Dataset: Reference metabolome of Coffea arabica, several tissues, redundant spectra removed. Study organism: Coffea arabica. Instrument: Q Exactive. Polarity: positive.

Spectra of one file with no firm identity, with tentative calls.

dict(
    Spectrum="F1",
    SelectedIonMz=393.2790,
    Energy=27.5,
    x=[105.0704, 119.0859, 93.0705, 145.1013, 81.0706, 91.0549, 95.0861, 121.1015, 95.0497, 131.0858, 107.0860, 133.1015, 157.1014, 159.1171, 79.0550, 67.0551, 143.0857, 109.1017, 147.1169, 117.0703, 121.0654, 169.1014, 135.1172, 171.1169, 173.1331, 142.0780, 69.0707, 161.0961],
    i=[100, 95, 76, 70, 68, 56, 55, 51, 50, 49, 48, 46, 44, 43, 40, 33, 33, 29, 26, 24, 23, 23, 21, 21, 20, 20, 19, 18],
    assignment=["C8H9+", "C9H11+", "C7H9+", "C11H13+", "C6H9+", "C7H7+", "C7H11+", "C9H13+", "C6H7O+", "C10H11+", "C8H11+", "C10H13+", "C12H13+", "C12H15+", "C6H7+", "C5H7+", "C11H11+", "C8H13+", "C11H15+", "C9H9+", "C8H9O+", "C13H13+", "C10H15+", "C13H15+", "C13H17+", "C11H10+•", "C5H9+", "C11H13O+"]
)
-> C27H37O2+; most likely C27H36O2 as [M+H]+. No structure assigned. Class: Prenol lipids. Confidence 0.75.
Possible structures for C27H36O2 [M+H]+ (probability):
  3-hydroxy-10'-apo-alpha-carotenal, CC(C=CC=O)=CC=CC=C(C)C=CC=C(C)C=CC1C(C)=CC(O)CC1(C)C, p=0.37
  something else, p=0.63

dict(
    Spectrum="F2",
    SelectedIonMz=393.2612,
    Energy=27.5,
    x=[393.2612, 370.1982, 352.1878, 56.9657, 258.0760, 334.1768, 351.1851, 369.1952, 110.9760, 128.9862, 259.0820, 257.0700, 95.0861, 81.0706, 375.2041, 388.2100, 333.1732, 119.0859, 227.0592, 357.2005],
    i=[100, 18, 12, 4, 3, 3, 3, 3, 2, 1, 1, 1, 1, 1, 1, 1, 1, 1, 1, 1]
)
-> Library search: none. No confident formula. By mass alone: 95.0861 C7H11+, 81.0706 C6H9+.

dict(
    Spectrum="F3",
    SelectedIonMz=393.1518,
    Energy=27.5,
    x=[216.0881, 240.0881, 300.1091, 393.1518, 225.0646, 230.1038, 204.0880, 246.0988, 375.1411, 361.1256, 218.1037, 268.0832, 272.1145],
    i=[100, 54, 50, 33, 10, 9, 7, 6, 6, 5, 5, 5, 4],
    assignment=["C10H10N5O+", "", "C14H14N5O3+ loss of C2H7NO3", "C16H21N6O6+ precursor", "", "C11H12N5O+", "", "C11H12N5O2+", "C16H19N6O5+ loss of H2O", "C15H17N6O5+ loss of CH4O", "", "C13H10N5O2+", "C13H14N5O2+"]
)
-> Tentatively COC(=O)NC(C(=O)OC)C(O)Cc1c(C)nc2n(C)c3nc[nH]c3c(=O)n12 (C16H20N6O6, [M+H]+). Class: Carboxylic acids and derivatives. Confidence 0.66.
Possible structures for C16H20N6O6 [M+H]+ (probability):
  COC(=O)NC(C(=O)OC)C(O)Cc1c(C)nc2n(C)c3nc[nH]c3c(=O)n12, p=0.66
  COC(=O)NC(CC(O)c1c(C)nc2n(C)c3nc[nH]c3c(=O)n12)C(=O)OC (in silico), p=0.03
  something else, p=0.31

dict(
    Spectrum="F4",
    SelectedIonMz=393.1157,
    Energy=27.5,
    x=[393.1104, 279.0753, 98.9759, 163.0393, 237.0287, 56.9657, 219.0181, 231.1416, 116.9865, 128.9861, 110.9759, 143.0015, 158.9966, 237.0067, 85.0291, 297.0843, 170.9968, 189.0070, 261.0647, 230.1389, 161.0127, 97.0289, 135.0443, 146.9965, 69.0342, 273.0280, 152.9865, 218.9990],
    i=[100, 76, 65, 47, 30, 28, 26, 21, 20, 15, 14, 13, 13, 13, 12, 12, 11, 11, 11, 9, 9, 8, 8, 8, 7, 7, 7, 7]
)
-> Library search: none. No confident formula. By mass alone: 97.0289 C5H5O2+, 85.0291 C4H5O2+.

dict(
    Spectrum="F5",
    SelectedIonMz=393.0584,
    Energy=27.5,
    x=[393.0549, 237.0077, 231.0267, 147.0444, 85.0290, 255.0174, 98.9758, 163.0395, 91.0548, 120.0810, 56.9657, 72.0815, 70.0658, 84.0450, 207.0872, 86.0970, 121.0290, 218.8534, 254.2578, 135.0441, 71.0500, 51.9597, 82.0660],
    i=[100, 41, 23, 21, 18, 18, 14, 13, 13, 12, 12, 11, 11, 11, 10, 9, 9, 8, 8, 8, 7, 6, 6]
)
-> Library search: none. No confident formula. By mass alone: 120.0810 C8H10N+, 91.0548 C7H7+, 86.0970 C5H12N+, 85.0290 C4H5O2+, 84.0450 C4H6NO+, 70.0658 C4H8N+. Possible markers: 120.0810 (phenylalanine immonium), 91.0548 (benzyl or tropylium), 86.0970 (leucine or isoleucine immonium).

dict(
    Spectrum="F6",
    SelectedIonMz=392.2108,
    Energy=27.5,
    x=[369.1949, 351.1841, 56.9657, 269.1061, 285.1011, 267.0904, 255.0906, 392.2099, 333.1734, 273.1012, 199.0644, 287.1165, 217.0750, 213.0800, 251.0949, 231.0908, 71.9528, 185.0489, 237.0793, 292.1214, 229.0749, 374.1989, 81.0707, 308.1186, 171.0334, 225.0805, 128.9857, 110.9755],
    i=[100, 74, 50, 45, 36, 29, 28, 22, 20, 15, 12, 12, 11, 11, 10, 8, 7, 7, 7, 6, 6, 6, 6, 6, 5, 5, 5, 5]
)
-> Likely calcium adduct ion: CaC17H37N2O3Cl+. Confidence 0.67.

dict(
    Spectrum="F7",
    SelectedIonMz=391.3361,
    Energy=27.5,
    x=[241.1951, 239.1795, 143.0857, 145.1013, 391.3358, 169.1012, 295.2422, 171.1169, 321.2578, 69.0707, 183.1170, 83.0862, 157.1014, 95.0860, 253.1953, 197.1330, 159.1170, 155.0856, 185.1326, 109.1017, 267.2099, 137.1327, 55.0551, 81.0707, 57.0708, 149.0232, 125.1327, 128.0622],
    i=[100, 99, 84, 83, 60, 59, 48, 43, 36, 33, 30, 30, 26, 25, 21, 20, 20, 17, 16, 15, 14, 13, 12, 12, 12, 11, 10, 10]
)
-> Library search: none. Candidate ion formulas, none certain: C29H43+ 0.87. Under C29H43+: peaks explained: 321.2578 C24H33+, 295.2422 C22H31+, 253.1953 C19H25+, 241.1951 C18H25+, 239.1795 C18H23+, 197.1330 C15H17+, 185.1326 C14H17+, 183.1170 C14H15+, 171.1169 C13H15+, 169.1012 C13H13+, 159.1170 C12H15+, 157.1014 C12H13+, 155.0856 C12H11+, 145.1013 C11H13+, 143.0857 C11H11+, 137.1327 C10H17+, 125.1327 C9H17+, 109.1017 C8H13+, 95.0860 C7H11+, 83.0862 C6H11+, 81.0707 C6H9+, 69.0707 C5H9+, 57.0708 C4H9+, 55.0551 C4H7+.

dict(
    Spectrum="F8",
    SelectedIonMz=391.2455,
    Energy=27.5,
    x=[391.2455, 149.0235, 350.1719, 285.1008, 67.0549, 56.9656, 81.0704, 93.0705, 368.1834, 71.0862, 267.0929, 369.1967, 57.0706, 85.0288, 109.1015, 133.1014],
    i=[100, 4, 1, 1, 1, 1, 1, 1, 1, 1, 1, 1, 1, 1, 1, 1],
    assignment=["C21H36NaO5+ precursor", "C8H5O3+", "", "", "C5H7+", "", "C6H9+", "C7H9+", "", "C5H11+", "", "", "C4H9+", "C4H5O2+", "C8H13+", "C10H13+"]
)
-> C21H36NaO5+; most likely C21H36O5 as [M+Na]+. No structure assigned. Confidence 0.73.

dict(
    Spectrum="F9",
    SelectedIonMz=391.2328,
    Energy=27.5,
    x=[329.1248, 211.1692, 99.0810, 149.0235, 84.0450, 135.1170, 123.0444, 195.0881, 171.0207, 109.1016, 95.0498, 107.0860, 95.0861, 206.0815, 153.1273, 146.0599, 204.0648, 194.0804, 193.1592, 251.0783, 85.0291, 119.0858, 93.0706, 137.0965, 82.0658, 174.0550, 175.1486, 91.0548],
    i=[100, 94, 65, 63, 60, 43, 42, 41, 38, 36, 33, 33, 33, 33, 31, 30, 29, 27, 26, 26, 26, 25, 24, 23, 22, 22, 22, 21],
    assignment=["", "C13H23O2+", "C6H11O+", "C8H5O3+", "", "C10H15+", "C7H7O2+", "", "", "C8H13+", "C6H7O+", "C8H11+", "C7H11+", "", "C10H17O+", "", "", "", "C13H21O+", "", "C4H5O2+", "C9H11+", "C7H9+", "C9H13O+", "", "", "C13H19+", "C7H7+"]
)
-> Ion formula C19H35O8+; adduct and structure open. Confidence 0.91.

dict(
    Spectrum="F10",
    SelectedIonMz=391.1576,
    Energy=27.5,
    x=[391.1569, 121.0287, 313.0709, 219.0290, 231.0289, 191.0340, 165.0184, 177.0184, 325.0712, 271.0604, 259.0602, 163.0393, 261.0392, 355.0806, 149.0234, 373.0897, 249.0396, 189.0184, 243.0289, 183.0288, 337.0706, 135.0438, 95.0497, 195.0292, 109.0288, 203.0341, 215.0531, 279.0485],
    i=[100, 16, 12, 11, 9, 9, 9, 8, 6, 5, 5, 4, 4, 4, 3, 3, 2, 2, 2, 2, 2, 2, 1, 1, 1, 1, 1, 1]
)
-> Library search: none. No confident formula. By mass alone: 109.0288 C6H5O2+, 95.0497 C6H7O+.

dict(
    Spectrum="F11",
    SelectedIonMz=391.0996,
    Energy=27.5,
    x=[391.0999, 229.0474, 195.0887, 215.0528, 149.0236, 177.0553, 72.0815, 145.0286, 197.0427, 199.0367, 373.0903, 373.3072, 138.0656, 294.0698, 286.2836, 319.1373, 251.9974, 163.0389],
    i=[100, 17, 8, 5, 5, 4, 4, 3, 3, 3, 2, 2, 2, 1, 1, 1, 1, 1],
    assignment=["C17H20NaO9+ precursor", "C11H10NaO4+", "", "C7H12NaO6+", "C8H5O3+", "C10H9O3+", "", "C9H5O2+", "C7H10NaO5+", "C10H8NaO3+", "C17H18NaO8+ loss of H2O", "", "", "", "", "", "", "C9H7O3+"]
)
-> C17H20NaO9+; most likely C17H20O9 as [M+Na]+. No structure assigned. Confidence 0.83.
Possible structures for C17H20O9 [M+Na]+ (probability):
  3-O-Feruloylquinic acid, COc1cc(C=CC(=O)OC2CC(O)(C(=O)O)CC(O)C2O)ccc1O, p=0.13
  something else, p=0.87

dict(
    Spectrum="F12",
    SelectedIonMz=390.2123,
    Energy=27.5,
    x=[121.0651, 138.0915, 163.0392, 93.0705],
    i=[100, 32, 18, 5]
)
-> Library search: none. Candidate ion formulas, none certain: C18H32NO8+ 0.86. Top candidate: [M+NH4]+ of C18H28O8. Under C18H32NO8+: fragment formulas: 163.0392 C9H7O3+, 121.0651 C8H9O+, 93.0705 C7H9+.

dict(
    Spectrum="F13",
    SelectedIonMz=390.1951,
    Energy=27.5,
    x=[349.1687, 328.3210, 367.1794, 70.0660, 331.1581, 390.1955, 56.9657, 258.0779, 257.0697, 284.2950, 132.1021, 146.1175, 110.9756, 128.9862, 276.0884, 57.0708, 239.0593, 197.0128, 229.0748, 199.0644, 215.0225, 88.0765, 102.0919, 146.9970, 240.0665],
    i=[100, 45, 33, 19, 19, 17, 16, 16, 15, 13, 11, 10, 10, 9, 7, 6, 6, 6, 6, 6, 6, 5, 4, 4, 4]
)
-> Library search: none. No confident formula. By mass alone: 146.1175 C7H16NO2+, 132.1021 C6H14NO2+.

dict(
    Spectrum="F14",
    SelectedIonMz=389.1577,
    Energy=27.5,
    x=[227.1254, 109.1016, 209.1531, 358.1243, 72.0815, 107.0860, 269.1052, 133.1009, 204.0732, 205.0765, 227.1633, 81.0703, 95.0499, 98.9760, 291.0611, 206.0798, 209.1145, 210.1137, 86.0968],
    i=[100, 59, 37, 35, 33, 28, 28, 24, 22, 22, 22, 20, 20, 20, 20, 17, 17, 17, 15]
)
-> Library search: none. No confident formula. By mass alone: 133.1009 C10H13+, 109.1016 C8H13+, 107.0860 C8H11+, 95.0499 C6H7O+, 86.0968 C5H12N+, 81.0703 C6H9+. Possible markers: 86.0968 (leucine or isoleucine immonium).

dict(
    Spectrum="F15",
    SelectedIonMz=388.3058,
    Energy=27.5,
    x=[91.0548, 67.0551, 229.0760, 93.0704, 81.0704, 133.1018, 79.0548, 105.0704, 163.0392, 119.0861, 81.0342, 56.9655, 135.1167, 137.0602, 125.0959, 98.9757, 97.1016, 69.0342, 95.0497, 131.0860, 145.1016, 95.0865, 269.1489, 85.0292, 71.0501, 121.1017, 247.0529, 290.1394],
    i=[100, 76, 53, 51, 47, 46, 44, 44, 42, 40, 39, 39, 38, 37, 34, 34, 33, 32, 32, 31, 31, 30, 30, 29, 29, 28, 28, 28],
    assignment=["C7H7+", "C5H7+", "", "C7H9+", "C6H9+", "C10H13+", "C6H7+", "C8H9+", "", "C9H11+", "C5H5O+", "", "C10H15+", "C8H9O2+", "C8H13O+", "", "C7H13+", "C4H5O+", "C6H7O+", "C10H11+", "C11H13+", "C7H11+", "", "C4H5O2+", "C4H7O+", "C9H13+", "", ""]
)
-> Best ion formula, uncertain: C21H42NO5+. Confidence 0.61.

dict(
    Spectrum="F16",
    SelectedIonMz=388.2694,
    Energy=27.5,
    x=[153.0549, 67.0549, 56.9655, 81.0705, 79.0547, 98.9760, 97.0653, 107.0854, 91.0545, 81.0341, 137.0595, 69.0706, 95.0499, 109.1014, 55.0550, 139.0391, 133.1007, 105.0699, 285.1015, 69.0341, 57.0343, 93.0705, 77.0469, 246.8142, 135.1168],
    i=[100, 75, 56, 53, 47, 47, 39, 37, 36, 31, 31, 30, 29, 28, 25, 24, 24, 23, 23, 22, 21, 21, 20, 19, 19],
    assignment=["C8H9O3+", "C5H7+", "", "C6H9+", "C6H7+", "", "C6H9O+", "C8H11+", "C7H7+", "C5H5O+", "C8H9O2+", "C5H9+", "C6H7O+", "C8H13+", "C4H7+", "C7H7O3+", "C10H13+", "C8H9+", "", "C4H5O+", "C3H5O+", "C7H9+", "", "", "C10H15+"]
)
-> Best ion formula, uncertain: C20H38NO6+. Confidence 0.83.

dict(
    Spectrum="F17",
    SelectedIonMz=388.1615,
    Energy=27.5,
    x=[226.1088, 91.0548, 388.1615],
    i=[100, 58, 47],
    assignment=["C12H12N5+", "C7H7+", "C18H22N5O5+ precursor"]
)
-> C18H22N5O5+; most likely C18H21N5O5 as [M+H]+. No structure assigned. Confidence 0.99.
Possible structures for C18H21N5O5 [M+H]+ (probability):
  6-Benzylaminopurine 9-(beta-glucoside), OCC1OC(n2cnc3c(NCc4ccccc4)ncnc32)C(O)C(O)C1O, p=0.30
  Benzyladenine 7-O-glucoside, OCC1OC(n2cnc3ncnc(NCc4ccccc4)c32)C(O)C(O)C1O, p=0.09
  something else, p=0.61

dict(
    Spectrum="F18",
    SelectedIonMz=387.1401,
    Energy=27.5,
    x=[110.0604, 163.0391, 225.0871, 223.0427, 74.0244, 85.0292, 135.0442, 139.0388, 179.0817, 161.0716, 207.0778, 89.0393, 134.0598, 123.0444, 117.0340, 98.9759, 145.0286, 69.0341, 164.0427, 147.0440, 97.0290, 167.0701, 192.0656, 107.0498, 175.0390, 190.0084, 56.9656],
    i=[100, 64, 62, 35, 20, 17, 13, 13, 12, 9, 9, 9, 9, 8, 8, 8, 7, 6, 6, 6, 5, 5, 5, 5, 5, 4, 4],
    assignment=["C6H8NO+", "C9H7O3+", "C10H13N2O4+", "", "C2H4NO2+", "C4H5O2+", "C8H7O2+", "C7H7O3+", "C9H11N2O2+", "C9H9N2O+", "C10H11N2O3+", "C7H5+", "C8H8NO+", "C7H7O2+", "C8H5O+", "", "C9H5O2+", "C4H5O+", "", "C9H7O2+", "C5H5O2+", "C9H11O3+", "C10H10NO3+", "C7H7O+", "C10H7O3+", "", ""]
)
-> Best ion formula, uncertain: C16H23N2O9+. Confidence 0.58.
Possible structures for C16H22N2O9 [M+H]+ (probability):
  3-Hydroxykynurenine glucoside, Nc1c(OC2OC(CO)C(O)C(O)C2O)cccc1C(=O)CC(N)C(=O)O, p=0.38
  Nc1c(O)cccc1C(=O)CC(N)C(=O)OC1OC(CO)C(O)C(O)C1O, p=0.08
  something else, p=0.54

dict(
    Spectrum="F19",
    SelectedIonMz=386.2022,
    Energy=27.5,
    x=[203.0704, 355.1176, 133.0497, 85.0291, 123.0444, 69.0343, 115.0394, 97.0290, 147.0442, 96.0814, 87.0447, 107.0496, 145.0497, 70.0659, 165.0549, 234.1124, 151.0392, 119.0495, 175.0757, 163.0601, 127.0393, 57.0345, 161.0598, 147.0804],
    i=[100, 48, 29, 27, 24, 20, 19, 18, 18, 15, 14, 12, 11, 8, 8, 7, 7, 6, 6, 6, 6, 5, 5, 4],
    assignment=["C12H11O3+", "", "C5H9O4+", "C4H5O2+", "C7H7O2+", "C4H5O+", "C5H7O3+", "C5H5O2+", "C9H7O2+", "", "C4H7O2+", "C7H7O+", "C6H9O4+", "", "C9H9O3+", "", "C8H7O3+", "C8H7O+", "C11H11O2+", "C6H11O5+", "C6H7O3+", "C3H5O+", "C10H9O2+", "C10H11O+"]
)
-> Best ion formula, uncertain: C15H32NO10+. Confidence 0.59.
Possible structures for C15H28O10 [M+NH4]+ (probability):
  2-Butanol O-[b-Apiofuranosyl-(1->6)-b-glucopyranoside], CCC(C)OC1OC(COC2OCC(O)(CO)C2O)C(O)C(O)C1O, p=0.31
  CC(C)COC1OC(COC2OCC(O)(CO)C2O)C(O)C(O)C1O, p=0.05
  something else, p=0.64
